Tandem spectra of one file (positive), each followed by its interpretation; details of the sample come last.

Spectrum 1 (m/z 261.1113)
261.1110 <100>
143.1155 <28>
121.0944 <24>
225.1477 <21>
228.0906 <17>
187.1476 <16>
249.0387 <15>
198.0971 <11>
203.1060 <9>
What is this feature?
Best ion formula, uncertain: C13H18NaO4+. A better scan would help confirm this. Retention time: 4.1 min.

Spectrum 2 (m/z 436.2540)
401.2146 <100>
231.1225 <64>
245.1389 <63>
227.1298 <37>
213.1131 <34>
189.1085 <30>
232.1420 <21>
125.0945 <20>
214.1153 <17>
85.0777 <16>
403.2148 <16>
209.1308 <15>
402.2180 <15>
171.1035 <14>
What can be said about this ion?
Ion formula C20H38NO9+; adduct and structure open. A better scan would help confirm this. Retention time: 4.2 min.
Assigned peaks: m/z 401.2146 C20H33O8+; m/z 245.1389 C12H21O5+; m/z 231.1225 C11H19O5+; m/z 213.1131 C11H17O4+; m/z 209.1308 C16H17+; m/z 125.0945 C8H13O+

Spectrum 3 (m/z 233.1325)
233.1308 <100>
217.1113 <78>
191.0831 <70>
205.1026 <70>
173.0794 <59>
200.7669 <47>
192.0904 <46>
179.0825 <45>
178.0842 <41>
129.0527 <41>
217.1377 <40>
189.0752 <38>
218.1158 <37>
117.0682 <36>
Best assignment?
Ion formula C18H17+; adduct and structure open. A better scan would help confirm this. Much of the strong signal is not assigned to this ion. Retention time: 4.2 min.

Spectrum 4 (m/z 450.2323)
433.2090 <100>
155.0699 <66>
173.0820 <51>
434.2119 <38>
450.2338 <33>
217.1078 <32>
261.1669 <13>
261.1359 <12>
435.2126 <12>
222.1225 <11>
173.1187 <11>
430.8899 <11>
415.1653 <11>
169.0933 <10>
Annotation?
[M+NH4]+ of C20H32O10; best candidate, uncertain: 1,4,7,14,17,20-hexaoxacyclohexacosane-8,13,21,26-tetrone, O=C1CCCCC(=O)OCCOCCOC(=O)CCCCC(=O)OCCOCCO1. Class: Carboxylic acids and derivatives. A better scan would help confirm this. Retention time: 4.2 min.
Possible structures for C20H32O10 [M+NH4]+ (probability): 1,4,7,14,17,20-hexaoxacyclohexacosane-8,13,21,26-tetrone, O=C1CCCCC(=O)OCCOCCOC(=O)CCCCC(=O)OCCOCCO1, p=68%; none of these, p=32%
Assigned peaks: m/z 450.2338 C20H36NO10+ precursor; m/z 433.2090 C20H33O10+; m/z 217.1078 C10H17O5+; m/z 173.0820 C8H13O4+; m/z 155.0699 C8H11O3+

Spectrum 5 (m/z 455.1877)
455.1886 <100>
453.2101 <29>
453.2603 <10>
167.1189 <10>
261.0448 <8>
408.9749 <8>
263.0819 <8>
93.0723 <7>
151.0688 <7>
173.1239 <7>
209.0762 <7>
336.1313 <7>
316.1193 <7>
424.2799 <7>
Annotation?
Ion formula C20H32NaO10+; adduct and structure open. This ion alone may not settle the call. Retention time: 4.2 min.

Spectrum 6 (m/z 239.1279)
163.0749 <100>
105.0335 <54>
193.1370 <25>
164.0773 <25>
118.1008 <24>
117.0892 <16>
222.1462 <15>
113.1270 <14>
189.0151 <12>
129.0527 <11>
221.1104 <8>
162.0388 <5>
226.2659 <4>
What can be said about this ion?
C13H19O4+; most likely C13H18O4 as [M+H]+. No structure assigned. A better scan would help confirm this. Retention time: 4.2 min.
Possible structures for C13H18O4 [M+H]+ (probability): 1-(2-hydroxypropoxy)propan-2-yl benzoate, CC(O)COCC(C)OC(=O)c1ccccc1, p=31%; 1-(1-hydroxypropan-2-yloxy)propan-2-yl benzoate, CC(CO)OCC(C)OC(=O)c1ccccc1, p=7%; none of these, p=62%
Assigned peaks: m/z 163.0749 C10H11O2+; m/z 105.0335 C7H5O+

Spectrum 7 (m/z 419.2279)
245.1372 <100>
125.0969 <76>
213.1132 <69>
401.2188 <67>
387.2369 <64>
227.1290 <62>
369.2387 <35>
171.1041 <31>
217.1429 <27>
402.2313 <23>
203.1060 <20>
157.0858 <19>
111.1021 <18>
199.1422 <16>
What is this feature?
Best ion formula, uncertain: C20H35O9+. A better scan would help confirm this. Retention time: 4.2 min.

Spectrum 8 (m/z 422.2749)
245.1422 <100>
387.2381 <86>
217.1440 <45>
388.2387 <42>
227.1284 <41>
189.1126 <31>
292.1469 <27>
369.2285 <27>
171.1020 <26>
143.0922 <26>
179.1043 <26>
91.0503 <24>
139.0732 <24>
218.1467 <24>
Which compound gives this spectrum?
Best ion formula, uncertain: C20H40NO8+. This spectrum alone may not be enough to confirm it. Much of the strong signal is not assigned to this ion. Retention time: 4.3 min.

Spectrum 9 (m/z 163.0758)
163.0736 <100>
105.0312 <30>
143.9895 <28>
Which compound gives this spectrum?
Ion formula C10H11O2+; adduct and structure open. A better scan would help confirm this. Retention time: 4.3 min.

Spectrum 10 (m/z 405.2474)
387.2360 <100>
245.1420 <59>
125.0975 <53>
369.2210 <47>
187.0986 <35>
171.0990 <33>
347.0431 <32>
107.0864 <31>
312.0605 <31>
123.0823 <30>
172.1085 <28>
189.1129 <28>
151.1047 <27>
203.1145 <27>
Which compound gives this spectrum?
Best ion formula, uncertain: C21H35F2O5+. A better scan would help confirm this. Much of the strong signal is not assigned to this ion. Retention time: 4.3 min.

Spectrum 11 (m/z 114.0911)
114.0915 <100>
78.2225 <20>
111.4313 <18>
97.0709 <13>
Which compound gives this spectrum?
Best ion formula, uncertain: C6H12NO+. A better scan would help confirm this. Retention time: 4.3 min.

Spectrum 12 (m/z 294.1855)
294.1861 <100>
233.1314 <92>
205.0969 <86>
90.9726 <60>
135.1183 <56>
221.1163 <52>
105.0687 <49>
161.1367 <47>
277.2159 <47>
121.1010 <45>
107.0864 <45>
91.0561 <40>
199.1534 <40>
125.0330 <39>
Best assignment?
Best ion formula, uncertain: C20H24NO+. Much of the strong signal is not assigned to this ion. Retention time: 4.3 min.

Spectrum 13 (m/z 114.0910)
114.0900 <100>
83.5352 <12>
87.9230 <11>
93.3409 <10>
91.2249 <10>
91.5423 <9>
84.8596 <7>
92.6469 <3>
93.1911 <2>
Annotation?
Ion formula C6H12NO+; adduct and structure open. A better scan would help confirm this. Retention time: 4.3 min.

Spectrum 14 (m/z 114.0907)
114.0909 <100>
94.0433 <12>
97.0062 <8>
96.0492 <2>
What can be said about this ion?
Ion formula C6H12NO+; adduct and structure open. A better scan would help confirm this. Retention time: 4.3 min.

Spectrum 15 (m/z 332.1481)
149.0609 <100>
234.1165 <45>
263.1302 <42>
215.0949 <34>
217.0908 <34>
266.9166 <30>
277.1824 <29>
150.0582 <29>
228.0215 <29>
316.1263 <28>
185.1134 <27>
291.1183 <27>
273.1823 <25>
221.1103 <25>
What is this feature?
Best ion formula, uncertain: C18H22NO5+. A better scan would help confirm this. Much of the strong signal is not assigned to this ion. Retention time: 4.4 min.

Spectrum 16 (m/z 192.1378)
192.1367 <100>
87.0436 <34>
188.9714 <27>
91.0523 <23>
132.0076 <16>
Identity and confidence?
Best ion formula, uncertain: C12H18NO+. A better scan would help confirm this. Retention time: 4.4 min.

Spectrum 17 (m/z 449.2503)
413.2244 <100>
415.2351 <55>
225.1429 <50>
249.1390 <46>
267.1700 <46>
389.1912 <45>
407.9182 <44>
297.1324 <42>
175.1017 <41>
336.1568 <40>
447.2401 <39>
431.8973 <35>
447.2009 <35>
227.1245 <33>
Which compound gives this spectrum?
Best ion formula, uncertain: C20H42NaO7S+. This spectrum alone may not be enough to confirm it. Retention time: 4.4 min.

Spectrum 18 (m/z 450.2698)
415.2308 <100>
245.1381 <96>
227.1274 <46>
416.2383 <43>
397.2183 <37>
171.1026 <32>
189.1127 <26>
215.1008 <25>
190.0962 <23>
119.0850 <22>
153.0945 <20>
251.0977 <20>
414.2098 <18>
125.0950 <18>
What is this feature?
Best ion formula, uncertain: C21H40NO9+. Retention time: 4.4 min.
Assigned peaks: m/z 415.2308 C21H35O8+; m/z 397.2183 C21H33O7+; m/z 245.1381 C12H21O5+; m/z 227.1274 C12H19O4+; m/z 189.1127 C9H17O4+; m/z 171.1026 C9H15O3+; m/z 125.0950 C8H13O+; m/z 119.0850 C9H11+

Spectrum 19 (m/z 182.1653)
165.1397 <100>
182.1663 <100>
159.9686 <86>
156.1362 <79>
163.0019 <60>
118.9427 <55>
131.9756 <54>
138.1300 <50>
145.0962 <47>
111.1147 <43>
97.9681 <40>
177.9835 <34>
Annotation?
Best ion formula, uncertain: C10H20N3+. A better scan would help confirm this. Much of the strong signal is not assigned to this ion. Retention time: 4.4 min.

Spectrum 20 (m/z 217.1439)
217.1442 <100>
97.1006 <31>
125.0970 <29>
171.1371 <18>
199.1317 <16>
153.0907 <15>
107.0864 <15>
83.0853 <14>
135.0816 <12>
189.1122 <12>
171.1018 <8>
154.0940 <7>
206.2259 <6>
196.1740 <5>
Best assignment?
[M+H]+ of C11H20O4; best candidate, uncertain: azelaic acid monoethyl ester, CCOC(=O)CCCCCCCC(=O)O. Retention time: 4.4 min.
Possible structures for C11H20O4 [M+H]+ (probability): azelaic acid monoethyl ester, CCOC(=O)CCCCCCCC(=O)O, p=50%; Undecanedioic acid, O=C(O)CCCCCCCCCC(=O)O, p=3%; none of these, p=47%
Assigned peaks: m/z 217.1442 C11H21O4+ precursor; m/z 199.1317 C11H19O3+; m/z 189.1122 C9H17O4+; m/z 171.1371 C10H19O2+; m/z 171.1018 C9H15O3+; m/z 153.0907 C9H13O2+; m/z 135.0816 C9H11O+; m/z 125.0970 C8H13O+; m/z 107.0864 C8H11+; m/z 97.1006 C7H13+; m/z 83.0853 C6H11+

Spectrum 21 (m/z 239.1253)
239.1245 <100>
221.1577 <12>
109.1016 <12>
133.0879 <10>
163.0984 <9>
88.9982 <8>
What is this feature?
Best ion formula, uncertain: C11H20NaO4+. This ion alone may not settle the call. Retention time: 4.4 min.

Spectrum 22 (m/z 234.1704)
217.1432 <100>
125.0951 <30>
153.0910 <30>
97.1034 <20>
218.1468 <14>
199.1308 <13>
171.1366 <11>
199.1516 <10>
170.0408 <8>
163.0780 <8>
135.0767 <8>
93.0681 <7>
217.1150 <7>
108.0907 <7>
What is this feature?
[M+NH4]+ of C11H20O4; best candidate, uncertain: azelaic acid monoethyl ester, CCOC(=O)CCCCCCCC(=O)O. A better scan would help confirm this. Retention time: 4.4 min.
Possible structures for C11H20O4 [M+NH4]+ (probability): azelaic acid monoethyl ester, CCOC(=O)CCCCCCCC(=O)O, p=58%; none of these, p=42%
Assigned peaks: m/z 217.1432 C11H21O4+; m/z 199.1308 C11H19O3+; m/z 171.1366 C10H19O2+; m/z 153.0910 C9H13O2+; m/z 125.0951 C8H13O+

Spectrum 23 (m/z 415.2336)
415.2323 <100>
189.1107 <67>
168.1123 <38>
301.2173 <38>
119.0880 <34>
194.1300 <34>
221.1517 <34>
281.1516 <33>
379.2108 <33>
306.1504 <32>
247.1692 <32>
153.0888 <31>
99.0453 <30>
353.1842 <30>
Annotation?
Precursor loses 2 H2O to 379.2108. By mass alone: 99.0453 C5H7O2+. Formula: undetermined. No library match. Retention time: 4.5 min.

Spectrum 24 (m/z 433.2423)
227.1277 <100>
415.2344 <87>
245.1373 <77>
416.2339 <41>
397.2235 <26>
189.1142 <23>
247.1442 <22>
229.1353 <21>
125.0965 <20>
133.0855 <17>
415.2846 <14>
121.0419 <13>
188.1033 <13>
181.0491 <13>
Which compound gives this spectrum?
Best ion formula, uncertain: C21H37O9+. Retention time: 4.5 min.
Assigned peaks: m/z 415.2344 C21H35O8+; m/z 397.2235 C21H33O7+; m/z 245.1373 C12H21O5+; m/z 227.1277 C12H19O4+; m/z 181.0491 C9H9O4+; m/z 133.0855 C6H13O3+; m/z 125.0965 C8H13O+

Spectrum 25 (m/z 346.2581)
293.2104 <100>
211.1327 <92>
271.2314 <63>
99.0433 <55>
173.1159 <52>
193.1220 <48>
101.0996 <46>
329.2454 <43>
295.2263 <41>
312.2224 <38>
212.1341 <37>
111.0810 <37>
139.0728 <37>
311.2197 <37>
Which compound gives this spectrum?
Best ion formula, uncertain: C18H36NO5+. A better scan would help confirm this. Much of the strong signal is not assigned to this ion. Retention time: 4.5 min.

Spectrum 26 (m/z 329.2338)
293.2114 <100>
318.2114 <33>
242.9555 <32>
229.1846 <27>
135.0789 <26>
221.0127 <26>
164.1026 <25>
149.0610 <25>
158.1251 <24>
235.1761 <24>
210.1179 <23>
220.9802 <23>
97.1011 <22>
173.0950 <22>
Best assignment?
Best ion formula, uncertain: C18H33O5+. A better scan would help confirm this. Much of the strong signal is not assigned to this ion. Retention time: 4.5 min.

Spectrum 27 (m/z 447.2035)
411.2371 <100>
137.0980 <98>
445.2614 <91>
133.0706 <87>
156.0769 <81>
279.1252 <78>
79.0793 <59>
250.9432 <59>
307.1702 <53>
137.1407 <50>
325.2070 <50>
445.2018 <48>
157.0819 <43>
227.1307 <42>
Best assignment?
Best ion formula, uncertain: C24H31O8+. A better scan would help confirm this. Much of the strong signal is not assigned to this ion. Retention time: 4.5 min.

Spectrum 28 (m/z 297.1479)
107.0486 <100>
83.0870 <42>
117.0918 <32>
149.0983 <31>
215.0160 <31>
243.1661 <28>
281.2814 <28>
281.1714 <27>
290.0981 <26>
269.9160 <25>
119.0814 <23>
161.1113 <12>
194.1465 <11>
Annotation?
Best ion formula, uncertain: C19H21O3+. A better scan would help confirm this. Retention time: 4.6 min.

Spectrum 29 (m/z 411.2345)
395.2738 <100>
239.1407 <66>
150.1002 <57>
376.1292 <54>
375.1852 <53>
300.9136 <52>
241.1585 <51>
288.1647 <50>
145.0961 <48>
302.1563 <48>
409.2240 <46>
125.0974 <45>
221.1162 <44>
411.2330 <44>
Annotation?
By mass alone: 145.0961 C6H13N2O2+, 125.0974 C8H13O+. Formula: undetermined. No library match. Retention time: 4.6 min.

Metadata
Sample origin: Homo sapiens
Mass spectrometer: maXis
Material: skin swab, Face
Time: week 0.5
Treatment: personal products before study
Clinical group: healthy
Method: C18 positive ESI, maXis Q-TOF
Data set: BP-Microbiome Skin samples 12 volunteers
